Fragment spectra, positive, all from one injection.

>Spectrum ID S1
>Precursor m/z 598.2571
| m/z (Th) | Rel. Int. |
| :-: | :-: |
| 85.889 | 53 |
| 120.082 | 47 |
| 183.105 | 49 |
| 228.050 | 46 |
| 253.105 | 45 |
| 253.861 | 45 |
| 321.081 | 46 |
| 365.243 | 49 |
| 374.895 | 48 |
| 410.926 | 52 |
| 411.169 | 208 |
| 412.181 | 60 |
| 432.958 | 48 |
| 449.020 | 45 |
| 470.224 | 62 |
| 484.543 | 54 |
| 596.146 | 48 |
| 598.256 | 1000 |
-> Small ions: 120.082 C8H10N+. No confident formula. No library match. RT 228 s.

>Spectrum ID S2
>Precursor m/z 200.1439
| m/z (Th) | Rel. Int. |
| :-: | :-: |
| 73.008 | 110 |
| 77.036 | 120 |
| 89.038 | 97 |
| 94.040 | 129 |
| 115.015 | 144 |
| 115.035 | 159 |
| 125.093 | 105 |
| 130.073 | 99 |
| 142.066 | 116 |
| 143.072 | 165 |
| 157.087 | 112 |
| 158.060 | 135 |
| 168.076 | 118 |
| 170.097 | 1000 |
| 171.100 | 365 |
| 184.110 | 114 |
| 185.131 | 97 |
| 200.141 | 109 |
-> Likely formula C14H17N ([M+H]+, ion C14H18N+). (p = 0.85). RT 235 s.
Structure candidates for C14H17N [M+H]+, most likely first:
  2,4-dimethyl-8-propylquinoline, CCCc1cccc2c(C)cc(C)nc12: 0.13
  2,3-dimethyl-8-propylquinoline, CCCc1cccc2cc(C)c(C)nc12: 0.07
  none of these: 0.80
Peak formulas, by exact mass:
  170.097 C12H12N+ (loss of C2H6)
  142.066 C10H8N+ (loss of C4H10)
  89.038 C7H5+ (loss of C7H13N)

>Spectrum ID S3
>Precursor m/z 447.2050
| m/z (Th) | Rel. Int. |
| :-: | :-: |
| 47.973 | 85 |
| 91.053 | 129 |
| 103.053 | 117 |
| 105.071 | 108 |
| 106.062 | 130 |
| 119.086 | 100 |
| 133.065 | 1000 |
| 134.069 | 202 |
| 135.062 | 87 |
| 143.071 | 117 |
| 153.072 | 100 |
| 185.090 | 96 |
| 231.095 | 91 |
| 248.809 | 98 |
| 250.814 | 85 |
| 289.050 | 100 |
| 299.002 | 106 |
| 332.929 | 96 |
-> Best ion formula, uncertain: C24H31O8+. This scan alone may not settle the call. (p = 0.82). RT 314 s.
Peak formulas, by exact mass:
  143.071 C7H11O3+
  133.065 C9H9O+
  119.086 C9H11+
  105.071 C8H9+
  103.053 C8H7+

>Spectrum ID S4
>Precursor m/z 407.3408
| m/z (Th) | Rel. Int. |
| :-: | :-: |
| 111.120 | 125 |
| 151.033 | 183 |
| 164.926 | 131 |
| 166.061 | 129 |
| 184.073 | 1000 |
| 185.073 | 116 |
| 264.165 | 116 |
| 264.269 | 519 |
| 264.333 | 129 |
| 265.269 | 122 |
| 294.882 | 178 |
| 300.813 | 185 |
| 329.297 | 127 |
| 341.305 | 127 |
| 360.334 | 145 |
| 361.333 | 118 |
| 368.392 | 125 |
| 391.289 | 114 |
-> Mass differences fit CH2O2 to 361.333. No confident formula. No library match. RT 554 s.

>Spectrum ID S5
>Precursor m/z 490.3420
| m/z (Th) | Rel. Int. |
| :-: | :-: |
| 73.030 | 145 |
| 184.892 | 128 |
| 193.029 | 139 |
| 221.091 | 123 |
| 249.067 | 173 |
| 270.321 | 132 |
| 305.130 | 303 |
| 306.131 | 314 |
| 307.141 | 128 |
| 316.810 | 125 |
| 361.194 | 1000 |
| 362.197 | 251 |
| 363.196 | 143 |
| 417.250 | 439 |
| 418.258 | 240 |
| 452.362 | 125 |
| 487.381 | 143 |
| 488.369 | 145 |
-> Composition C31H44N3O2+; not identified further. This scan alone may not settle the call. RT 588 s.

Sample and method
Organism listed for the study: Homo sapiens
Instrument: maXis
Preparation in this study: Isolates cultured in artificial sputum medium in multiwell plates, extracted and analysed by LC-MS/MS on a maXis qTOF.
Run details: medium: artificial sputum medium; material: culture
Dataset: CF Strains ASM Media
Keywords: Cystic Fibrosis, isolates, pathogen
